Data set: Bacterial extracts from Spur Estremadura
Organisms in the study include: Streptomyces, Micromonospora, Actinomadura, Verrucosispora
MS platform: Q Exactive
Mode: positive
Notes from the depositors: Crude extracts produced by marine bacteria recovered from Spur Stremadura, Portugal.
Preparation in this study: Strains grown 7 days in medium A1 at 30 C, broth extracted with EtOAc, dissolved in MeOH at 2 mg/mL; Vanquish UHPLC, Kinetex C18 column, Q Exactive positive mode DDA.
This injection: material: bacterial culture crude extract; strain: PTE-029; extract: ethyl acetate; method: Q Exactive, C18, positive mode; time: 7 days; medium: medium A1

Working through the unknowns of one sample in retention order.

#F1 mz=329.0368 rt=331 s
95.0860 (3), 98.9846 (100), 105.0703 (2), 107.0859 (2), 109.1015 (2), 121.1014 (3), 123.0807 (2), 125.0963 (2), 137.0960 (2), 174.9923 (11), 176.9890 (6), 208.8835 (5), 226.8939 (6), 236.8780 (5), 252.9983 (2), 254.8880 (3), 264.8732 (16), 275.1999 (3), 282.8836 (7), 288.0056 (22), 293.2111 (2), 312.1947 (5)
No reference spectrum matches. Tentative formulas, best first: C10H19O6P2S+, score 0.26.

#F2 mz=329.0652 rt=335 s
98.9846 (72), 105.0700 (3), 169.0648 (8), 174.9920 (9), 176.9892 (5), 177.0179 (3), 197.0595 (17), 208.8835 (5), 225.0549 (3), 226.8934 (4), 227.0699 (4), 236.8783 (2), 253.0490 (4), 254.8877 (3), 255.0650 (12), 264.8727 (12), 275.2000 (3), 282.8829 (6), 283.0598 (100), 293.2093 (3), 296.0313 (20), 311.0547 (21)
Ion C17H13O7+, likely [M+H]+ of C17H12O7; structure open. Confidence 0.90.
Peak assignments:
  m/z 169.0648 C12H9O+
  m/z 197.0595 C13H9O2+
  m/z 227.0699 C14H11O3+
  m/z 255.0650 C15H11O4+ loss of C2H2O3
  m/z 283.0598 C16H11O5+ loss of CH2O2
  m/z 311.0547 C17H11O6+ loss of H2O

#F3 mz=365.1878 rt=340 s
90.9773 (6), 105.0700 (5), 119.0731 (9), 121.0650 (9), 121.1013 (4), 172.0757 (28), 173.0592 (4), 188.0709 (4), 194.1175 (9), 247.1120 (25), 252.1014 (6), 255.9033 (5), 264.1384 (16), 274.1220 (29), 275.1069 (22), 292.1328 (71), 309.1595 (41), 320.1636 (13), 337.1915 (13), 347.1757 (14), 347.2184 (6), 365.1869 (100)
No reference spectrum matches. Tentative formulas, best first: C22H25N2O3+, score 0.25. Low-mass fragments fit 121.1013 C9H13+, 121.0650 C8H9O+, 105.0700 C8H9+.
